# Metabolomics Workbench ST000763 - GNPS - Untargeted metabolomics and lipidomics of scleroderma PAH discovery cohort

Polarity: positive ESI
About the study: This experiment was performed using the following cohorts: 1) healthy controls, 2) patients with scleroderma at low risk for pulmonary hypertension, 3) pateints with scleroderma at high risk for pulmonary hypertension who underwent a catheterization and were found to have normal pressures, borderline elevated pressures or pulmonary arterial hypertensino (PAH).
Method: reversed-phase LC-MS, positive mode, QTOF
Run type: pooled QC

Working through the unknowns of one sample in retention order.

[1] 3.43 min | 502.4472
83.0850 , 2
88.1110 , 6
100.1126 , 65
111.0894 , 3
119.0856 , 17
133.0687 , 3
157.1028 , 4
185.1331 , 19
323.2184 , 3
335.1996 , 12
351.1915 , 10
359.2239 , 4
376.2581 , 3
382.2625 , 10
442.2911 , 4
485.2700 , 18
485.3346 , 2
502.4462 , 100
Small ions: 119.0856 C9H11+, 100.1126 C6H14N+. Candidate ion formulas, none certain: C29H60NO5+ (score 0.43, explains 39%).

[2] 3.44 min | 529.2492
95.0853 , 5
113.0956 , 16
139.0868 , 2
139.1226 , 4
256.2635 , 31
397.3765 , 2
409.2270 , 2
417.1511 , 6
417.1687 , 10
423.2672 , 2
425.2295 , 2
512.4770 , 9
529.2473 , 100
Small ions: 139.1226 C8H15N2+, 95.0853 C7H11+.

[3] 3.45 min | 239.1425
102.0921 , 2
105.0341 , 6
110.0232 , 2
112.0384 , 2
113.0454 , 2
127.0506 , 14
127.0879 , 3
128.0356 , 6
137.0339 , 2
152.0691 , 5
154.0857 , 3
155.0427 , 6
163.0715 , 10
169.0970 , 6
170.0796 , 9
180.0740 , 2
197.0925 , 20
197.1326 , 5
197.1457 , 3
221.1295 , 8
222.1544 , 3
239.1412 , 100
Precursor loses C2H2O to 197.1326. Small ions: 102.0921 C5H12NO+.

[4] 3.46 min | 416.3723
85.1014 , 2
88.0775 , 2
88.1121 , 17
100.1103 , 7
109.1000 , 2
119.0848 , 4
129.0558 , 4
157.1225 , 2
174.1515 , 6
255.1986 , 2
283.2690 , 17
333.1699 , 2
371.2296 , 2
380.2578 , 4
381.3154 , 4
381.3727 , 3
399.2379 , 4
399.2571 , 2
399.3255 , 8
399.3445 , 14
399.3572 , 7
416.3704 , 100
Precursor loses NH3 to 399.3445. Small ions: 88.1121 C5H14N+, 85.1014 C6H13+.

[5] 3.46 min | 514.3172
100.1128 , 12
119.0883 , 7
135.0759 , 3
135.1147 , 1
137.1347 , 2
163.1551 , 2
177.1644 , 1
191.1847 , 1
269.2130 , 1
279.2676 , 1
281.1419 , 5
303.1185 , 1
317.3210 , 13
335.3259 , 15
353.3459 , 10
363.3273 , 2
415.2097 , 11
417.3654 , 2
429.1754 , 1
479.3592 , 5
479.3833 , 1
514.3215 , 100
Small ions: 163.1551 C6H19N4O+, 100.1128 C6H14N+.

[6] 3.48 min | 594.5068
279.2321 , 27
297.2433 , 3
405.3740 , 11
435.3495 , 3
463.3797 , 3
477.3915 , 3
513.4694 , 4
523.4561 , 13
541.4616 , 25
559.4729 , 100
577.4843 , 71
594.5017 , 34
Likely formula C36H64O5 ([M+NH4]+, ion C36H68NO5+). Confidence 0.86.
Assigned peaks: 577.4843 = C36H65O5+ (NH3 lost); 559.4729 = C36H63O4+ (H2O + NH3 lost); 541.4616 = C36H61O3+ (2 H2O + NH3 lost); 513.4694 = C35H61O2+ (CH7NO3 lost); 405.3740 = C27H49O2+; 279.2321 = C18H31O2+

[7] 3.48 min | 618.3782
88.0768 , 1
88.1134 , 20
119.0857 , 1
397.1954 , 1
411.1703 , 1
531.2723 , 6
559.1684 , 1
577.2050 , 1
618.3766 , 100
Small ions: 119.0857 C9H11+, 88.0768 C4H10NO+.

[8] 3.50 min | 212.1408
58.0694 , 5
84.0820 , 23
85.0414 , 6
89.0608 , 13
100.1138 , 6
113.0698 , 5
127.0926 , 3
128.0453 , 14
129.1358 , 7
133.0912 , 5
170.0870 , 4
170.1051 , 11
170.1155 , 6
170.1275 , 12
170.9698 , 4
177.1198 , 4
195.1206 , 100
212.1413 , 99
Ion formula probably C10H18N3O2+. A better scan would help confirm this.
